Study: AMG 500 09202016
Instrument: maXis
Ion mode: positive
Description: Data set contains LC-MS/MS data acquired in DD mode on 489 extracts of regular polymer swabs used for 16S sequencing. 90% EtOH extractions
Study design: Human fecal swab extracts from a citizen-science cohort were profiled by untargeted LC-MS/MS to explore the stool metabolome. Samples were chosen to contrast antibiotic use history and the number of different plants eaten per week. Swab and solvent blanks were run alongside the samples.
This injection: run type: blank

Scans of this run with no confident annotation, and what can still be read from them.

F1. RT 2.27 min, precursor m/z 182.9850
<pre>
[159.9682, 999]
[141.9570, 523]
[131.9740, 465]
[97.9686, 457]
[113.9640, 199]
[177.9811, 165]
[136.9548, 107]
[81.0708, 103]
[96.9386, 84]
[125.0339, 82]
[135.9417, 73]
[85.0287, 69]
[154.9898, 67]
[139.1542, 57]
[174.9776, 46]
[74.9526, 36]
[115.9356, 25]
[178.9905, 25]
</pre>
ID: Likely inorganic or metal-containing ion. (p = 0.80)

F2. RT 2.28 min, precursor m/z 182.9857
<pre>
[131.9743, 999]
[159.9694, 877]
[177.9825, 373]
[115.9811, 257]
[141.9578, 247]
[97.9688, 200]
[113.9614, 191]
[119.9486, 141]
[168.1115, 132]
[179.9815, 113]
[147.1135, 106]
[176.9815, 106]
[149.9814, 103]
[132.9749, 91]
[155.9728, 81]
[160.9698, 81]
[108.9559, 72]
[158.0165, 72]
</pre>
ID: Likely inorganic or metal-containing ion. (p = 0.80)

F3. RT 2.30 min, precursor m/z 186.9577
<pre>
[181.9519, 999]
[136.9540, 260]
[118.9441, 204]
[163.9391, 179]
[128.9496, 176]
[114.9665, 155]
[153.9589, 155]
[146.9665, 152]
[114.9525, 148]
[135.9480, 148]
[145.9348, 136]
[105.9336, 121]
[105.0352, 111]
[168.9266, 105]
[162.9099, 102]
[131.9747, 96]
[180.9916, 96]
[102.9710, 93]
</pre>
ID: Likely inorganic or metal-containing ion. (p = 0.80)

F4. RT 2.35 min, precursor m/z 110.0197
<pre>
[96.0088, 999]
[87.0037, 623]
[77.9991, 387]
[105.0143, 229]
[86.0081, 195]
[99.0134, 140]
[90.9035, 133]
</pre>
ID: Likely magnesium adduct ion: MgC2H7O2Na+. A better scan would help confirm this. (p = 0.72)

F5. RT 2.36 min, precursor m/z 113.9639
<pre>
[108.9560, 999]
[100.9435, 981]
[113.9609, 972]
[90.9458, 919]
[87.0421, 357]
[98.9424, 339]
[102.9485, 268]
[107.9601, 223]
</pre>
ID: Likely iron adduct ion: FeC2H4NO+. (p = 0.96)

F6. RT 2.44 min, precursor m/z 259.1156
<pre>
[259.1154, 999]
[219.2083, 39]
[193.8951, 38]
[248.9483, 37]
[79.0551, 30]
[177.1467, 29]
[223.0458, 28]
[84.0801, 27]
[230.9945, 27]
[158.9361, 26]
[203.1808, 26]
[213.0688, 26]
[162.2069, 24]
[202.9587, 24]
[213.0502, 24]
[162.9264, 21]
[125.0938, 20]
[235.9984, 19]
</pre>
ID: Formula: undetermined. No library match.

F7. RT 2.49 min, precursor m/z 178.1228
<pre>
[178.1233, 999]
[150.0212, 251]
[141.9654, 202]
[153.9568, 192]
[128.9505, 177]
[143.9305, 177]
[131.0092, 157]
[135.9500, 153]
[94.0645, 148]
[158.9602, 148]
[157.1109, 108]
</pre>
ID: C11H16NO+; most likely C11H15NO as [M+H]+. No structure assigned. Some main peaks are unassigned, so the spectrum may be mixed.

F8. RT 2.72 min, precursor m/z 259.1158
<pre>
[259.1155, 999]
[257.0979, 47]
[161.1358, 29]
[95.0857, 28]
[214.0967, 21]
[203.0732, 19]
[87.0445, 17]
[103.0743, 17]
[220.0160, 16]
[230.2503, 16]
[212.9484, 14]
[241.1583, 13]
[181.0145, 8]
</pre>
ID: Formula: undetermined. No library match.

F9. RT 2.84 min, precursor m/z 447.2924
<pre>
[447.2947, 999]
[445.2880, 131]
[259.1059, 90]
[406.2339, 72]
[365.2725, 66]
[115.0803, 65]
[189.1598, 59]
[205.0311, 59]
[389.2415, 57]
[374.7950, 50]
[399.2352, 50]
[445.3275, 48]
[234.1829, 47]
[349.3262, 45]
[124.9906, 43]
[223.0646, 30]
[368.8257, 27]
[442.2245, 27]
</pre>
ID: The ion is C21H44NaO8+. This ion alone may not settle the call.

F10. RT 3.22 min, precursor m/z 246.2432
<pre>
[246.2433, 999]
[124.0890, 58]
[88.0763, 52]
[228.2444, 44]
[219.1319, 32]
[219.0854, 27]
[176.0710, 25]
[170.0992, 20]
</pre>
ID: Tentative composition C14H32NO2+.

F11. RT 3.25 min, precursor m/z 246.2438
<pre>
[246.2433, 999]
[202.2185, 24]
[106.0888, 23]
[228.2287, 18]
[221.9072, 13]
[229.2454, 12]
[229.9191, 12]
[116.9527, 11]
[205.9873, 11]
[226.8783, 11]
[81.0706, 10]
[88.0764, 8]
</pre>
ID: Tentative composition C14H32NO2+.

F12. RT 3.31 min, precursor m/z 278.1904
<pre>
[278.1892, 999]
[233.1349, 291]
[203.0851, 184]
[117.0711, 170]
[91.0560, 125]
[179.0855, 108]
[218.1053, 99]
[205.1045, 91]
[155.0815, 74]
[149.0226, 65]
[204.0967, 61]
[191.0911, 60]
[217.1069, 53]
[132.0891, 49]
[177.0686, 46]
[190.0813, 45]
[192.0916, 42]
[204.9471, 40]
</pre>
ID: The ion is C20H24N+.

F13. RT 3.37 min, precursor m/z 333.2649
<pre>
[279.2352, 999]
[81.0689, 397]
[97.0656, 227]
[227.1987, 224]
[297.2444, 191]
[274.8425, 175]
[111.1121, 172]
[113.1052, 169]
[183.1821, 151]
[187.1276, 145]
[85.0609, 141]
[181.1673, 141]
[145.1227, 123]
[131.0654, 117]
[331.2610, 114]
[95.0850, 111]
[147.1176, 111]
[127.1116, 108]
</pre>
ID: The ion is C18H37O5+. A better scan would help confirm this.

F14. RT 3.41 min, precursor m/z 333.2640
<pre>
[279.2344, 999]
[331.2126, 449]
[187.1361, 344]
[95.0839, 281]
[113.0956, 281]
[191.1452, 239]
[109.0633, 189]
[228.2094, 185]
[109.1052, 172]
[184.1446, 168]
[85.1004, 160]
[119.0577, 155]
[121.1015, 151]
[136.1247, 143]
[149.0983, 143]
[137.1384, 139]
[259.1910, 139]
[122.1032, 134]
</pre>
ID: Tentative composition C18H37O5+. A better scan would help confirm this. Some main peaks are unassigned, so the spectrum may be mixed.

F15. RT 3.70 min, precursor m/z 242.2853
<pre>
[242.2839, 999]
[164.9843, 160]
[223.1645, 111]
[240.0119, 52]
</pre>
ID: Tentative composition C16H36N+.

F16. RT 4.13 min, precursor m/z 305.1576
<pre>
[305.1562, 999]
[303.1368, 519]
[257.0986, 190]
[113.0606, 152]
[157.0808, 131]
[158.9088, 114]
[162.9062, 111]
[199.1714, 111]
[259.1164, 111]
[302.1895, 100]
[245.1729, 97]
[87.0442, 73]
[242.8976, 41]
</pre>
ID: Neutral losses: C2H6O to 259.1164. Formula: undetermined. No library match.

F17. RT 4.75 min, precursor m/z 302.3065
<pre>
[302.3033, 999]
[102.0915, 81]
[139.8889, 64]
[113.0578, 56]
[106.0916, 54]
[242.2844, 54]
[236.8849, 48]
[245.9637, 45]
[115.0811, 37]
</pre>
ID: Tentative composition C18H40NO2+.

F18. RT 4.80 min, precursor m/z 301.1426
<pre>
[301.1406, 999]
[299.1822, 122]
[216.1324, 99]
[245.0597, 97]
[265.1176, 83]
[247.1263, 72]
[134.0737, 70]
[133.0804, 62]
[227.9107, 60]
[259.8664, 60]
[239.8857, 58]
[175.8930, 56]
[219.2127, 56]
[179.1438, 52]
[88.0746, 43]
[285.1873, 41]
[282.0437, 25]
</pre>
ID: Tentative composition C16H22NaO4+. A better scan would help confirm this.

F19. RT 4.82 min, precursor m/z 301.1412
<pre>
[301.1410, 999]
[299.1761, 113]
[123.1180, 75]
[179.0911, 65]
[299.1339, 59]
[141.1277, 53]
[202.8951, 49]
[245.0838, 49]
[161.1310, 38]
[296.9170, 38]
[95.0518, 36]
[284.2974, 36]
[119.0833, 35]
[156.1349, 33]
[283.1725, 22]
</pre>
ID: Tentative composition C16H22NaO4+. A better scan would help confirm this.

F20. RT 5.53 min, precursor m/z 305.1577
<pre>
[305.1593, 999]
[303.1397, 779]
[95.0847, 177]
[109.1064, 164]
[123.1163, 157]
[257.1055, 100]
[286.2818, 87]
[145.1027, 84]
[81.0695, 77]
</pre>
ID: Ranked ion formulas (unconfirmed): C12H26NaO7+, score 0.10; C18H25O2S+, score 0.09. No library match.

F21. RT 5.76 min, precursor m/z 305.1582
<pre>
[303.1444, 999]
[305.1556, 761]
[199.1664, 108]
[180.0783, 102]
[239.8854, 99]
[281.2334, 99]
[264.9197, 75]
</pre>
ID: Ranked ion formulas (unconfirmed): C14H25O7+, score 0.09. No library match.

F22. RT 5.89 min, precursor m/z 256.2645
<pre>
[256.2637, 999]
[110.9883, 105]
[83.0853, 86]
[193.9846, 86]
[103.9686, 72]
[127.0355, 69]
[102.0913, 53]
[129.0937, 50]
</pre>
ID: Tentative composition C16H34NO+. A better scan would help confirm this.

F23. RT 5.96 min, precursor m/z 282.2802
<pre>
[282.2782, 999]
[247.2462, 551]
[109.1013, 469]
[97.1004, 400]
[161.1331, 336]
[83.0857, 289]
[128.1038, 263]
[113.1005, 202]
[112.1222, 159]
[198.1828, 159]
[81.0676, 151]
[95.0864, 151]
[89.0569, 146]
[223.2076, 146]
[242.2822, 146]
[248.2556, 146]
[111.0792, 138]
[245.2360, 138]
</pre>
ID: The ion is C18H36NO+. A better scan would help confirm this.

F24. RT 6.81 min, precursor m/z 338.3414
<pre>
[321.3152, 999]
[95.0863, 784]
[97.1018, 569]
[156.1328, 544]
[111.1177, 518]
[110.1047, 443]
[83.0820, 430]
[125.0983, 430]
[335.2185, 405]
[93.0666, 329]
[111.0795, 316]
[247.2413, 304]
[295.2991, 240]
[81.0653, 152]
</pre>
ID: Neutral losses: NH3 to 321.3152. Ranked ion formulas (unconfirmed): C22H44NO+, score 0.82. If right, neutral C22H43NO, [M+H]+. If C22H44NO+: fragment formulas: 321.3152 C22H41O+, 295.2991 C20H39O+, 111.1177 C8H15+, 111.0795 C7H11O+, 97.1018 C7H13+, 95.0863 C7H11+. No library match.

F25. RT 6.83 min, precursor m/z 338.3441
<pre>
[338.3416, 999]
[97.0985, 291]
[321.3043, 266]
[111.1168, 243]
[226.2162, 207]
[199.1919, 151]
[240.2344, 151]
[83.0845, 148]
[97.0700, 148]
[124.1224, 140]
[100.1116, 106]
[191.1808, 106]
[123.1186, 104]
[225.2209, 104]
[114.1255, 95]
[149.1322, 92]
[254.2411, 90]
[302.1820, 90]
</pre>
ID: The ion is C22H44NO+. A better scan would help confirm this.
